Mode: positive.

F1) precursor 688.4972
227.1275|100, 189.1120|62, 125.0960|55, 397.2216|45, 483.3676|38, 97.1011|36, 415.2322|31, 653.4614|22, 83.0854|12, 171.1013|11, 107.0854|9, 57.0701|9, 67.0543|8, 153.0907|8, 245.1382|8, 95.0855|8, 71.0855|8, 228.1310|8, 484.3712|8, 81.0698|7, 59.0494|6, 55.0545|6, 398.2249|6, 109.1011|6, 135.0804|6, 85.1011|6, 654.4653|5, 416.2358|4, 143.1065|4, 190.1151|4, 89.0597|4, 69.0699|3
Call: Tentative composition C37H70NO10+. RT 541 s.

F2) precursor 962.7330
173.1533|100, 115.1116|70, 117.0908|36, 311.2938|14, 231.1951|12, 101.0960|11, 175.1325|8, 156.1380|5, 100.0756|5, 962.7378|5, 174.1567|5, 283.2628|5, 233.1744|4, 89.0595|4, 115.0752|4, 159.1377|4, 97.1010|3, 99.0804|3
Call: Tentative composition C49H104NO16+. Estimated probability 0.50. RT 530 s.
Candidates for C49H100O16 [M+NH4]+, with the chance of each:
  CCCCOCC(C)OCC(C)OCC(C)OCC(C)OCC(C)OCC(C)OCC(C)OCC(C)OCC(C)OCC(C)OCC(C)OCC(C)OCC(C)OCC(C)OCC(C)O (in silico): 0.13
  something else: 0.87

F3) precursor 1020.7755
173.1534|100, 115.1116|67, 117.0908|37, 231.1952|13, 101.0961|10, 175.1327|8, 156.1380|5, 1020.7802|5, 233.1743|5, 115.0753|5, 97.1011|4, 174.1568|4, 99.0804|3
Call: Tentative composition C52H110NO17+. Estimated probability 0.64. RT 545 s.
Candidates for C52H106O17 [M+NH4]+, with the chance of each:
  CCCCOCC(C)OCC(C)OCC(C)OCC(C)OCC(C)OCC(C)OCC(C)OCC(C)OCC(C)OCC(C)OCC(C)OCC(C)OCC(C)OCC(C)OCC(C)OCC(C)O: 0.48
  something else: 0.52

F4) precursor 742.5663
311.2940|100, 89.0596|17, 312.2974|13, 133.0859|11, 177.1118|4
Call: [M+NH4]+ of C38H76O12; a weak lead is CCCCCCCCCCCCCCCCCC(=O)OCCOCCOCCOCCOCCOCCOCCOCCOCCOCCO or something close to it. Estimated probability 0.68. RT 535 s.
Candidates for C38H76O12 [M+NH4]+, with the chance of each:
  CCCCCCCCCCCCCCCCCC(=O)OCCOCCOCCOCCOCCOCCOCCOCCOCCOCCO: 0.68
  something else: 0.32

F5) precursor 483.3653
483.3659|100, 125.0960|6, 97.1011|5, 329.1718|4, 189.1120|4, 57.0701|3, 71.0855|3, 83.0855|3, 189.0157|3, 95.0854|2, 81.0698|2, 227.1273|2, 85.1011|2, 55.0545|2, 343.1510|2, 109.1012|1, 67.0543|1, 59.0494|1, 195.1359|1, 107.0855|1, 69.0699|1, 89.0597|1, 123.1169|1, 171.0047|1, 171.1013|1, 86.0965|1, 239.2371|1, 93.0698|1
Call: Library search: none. No formula scored well. Low-mass fragments fit 125.0960 C8H13O+, 97.1011 C7H13+, 95.0854 C7H11+, 85.1011 C6H13+, 83.0855 C6H11+, 81.0698 C6H9+, 71.0855 C5H11+, 57.0701 C4H9+. RT 543 s.

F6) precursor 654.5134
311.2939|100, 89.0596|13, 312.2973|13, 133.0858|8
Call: [M+NH4]+ of C34H68O10; probably CCCCCCCCCCCCCCCCCC(=O)OCCOCCOCCOCCOCCOCCOCCOCCO or a near isomer. Estimated probability 0.74. RT 538 s.
Candidates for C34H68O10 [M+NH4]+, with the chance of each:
  CCCCCCCCCCCCCCCCCC(=O)OCCOCCOCCOCCOCCOCCOCCOCCO: 0.74
  something else: 0.26

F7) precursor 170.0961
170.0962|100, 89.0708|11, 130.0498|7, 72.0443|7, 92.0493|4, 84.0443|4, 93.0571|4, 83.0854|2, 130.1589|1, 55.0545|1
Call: The ion is C12H12N+. Possibly formed in the source. RT 536 s.

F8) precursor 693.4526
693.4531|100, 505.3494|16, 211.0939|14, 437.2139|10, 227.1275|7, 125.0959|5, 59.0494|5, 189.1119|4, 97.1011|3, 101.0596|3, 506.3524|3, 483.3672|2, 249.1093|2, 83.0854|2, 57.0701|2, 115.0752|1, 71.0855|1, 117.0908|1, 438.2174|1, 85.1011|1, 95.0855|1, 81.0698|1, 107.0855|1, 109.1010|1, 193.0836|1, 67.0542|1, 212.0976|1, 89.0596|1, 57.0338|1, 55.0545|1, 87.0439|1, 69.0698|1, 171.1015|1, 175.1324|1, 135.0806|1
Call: Tentative composition C37H66NaO10+. RT 543 s.

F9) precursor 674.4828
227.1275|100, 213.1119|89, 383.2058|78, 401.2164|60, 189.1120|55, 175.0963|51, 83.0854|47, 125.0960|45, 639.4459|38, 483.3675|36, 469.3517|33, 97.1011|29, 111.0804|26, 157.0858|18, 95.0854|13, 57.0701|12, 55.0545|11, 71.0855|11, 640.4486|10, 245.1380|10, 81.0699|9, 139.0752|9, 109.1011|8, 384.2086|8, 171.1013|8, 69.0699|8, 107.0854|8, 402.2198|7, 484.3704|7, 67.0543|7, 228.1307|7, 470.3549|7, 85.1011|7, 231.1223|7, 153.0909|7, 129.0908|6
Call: Tentative composition C36H68NO10+. RT 534 s.

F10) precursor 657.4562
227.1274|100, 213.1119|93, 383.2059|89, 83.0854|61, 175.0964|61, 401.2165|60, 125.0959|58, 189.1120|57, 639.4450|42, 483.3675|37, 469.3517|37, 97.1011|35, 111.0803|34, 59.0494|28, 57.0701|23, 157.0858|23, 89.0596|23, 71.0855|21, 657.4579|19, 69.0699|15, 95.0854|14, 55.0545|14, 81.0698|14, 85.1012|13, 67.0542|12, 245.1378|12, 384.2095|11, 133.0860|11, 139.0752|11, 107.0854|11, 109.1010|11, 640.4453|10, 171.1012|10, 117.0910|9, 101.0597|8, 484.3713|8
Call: Tentative composition C36H65O10+. RT 535 s.

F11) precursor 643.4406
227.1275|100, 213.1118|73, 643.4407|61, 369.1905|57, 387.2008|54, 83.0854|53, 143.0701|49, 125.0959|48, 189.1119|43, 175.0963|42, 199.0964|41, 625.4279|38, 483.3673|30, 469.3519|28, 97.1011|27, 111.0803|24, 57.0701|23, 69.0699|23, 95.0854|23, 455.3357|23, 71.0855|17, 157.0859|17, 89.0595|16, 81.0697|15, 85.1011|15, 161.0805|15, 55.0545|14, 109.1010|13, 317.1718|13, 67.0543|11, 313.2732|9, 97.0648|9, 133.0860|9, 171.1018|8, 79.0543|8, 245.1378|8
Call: Tentative composition C35H63O10+. RT 526 s.

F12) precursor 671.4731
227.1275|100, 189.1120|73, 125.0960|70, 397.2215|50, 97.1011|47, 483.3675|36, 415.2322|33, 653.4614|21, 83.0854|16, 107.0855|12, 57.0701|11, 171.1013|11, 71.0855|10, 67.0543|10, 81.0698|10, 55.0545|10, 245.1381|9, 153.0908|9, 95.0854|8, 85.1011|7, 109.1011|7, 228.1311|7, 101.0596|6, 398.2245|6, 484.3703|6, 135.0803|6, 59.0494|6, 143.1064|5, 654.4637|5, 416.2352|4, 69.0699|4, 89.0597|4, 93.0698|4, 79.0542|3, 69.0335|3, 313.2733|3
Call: Tentative composition C37H67O10+. RT 542 s.

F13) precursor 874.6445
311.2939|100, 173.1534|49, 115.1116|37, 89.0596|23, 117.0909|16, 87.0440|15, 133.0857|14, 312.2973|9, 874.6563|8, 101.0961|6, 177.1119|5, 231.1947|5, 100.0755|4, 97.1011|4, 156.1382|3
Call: Tentative composition C44H92NO15+. Estimated probability 0.67. RT 531 s.
Candidates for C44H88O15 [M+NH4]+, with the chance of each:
  CCCCCCCCCCCCCCCCCC(=O)OCCOCCOCCOCCOCCOCCOCCOCCOCCOCCOCCOCCOCCO (in silico): 0.20
  something else: 0.80

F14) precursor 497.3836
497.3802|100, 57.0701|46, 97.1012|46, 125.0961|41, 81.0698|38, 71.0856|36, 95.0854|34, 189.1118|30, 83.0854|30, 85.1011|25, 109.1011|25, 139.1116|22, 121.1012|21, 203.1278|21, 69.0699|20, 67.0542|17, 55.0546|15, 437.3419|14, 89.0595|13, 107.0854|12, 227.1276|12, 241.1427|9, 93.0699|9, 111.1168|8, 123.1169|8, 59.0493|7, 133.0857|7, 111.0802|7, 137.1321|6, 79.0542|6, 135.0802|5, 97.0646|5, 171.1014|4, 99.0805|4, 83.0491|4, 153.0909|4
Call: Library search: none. Ranked ion formulas (unconfirmed): C29H53O6+ (96% of fragment height). The first would be C29H52O6 as [M+H]+. Low-mass fragments fit 125.0961 C8H13O+, 97.1012 C7H13+, 95.0854 C7H11+, 85.1011 C6H13+, 83.0854 C6H11+, 81.0698 C6H9+, 71.0856 C5H11+, 57.0701 C4H9+. RT 528 s.

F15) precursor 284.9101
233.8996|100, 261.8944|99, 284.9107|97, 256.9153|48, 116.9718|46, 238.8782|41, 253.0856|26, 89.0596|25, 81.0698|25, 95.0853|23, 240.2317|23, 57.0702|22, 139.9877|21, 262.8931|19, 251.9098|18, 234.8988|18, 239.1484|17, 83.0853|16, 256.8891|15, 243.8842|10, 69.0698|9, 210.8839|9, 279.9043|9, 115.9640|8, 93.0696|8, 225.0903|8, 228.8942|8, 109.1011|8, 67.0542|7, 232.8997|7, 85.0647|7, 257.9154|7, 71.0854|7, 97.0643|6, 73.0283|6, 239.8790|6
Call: Likely inorganic or metal-containing ion. Estimated probability 0.80. RT 547 s.

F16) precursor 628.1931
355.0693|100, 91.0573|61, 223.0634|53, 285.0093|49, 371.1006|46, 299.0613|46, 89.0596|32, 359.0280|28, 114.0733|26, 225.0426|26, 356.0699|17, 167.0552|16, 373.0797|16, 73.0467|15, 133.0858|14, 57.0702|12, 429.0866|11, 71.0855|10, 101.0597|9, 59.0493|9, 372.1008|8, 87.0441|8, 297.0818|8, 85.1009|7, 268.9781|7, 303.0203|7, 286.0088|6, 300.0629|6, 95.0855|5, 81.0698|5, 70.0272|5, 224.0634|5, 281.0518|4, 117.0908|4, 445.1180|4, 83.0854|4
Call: Likely siloxane background ion. Estimated probability 0.95. RT 544 s.

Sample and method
Source given for the study: built environment
MS platform: Q Exactive
Setting: research building
Extract: 50% ethanol
Material: metal surface swab
Surface location: stair_handrail
Method: C18 positive ESI Q Exactive Plus
Title: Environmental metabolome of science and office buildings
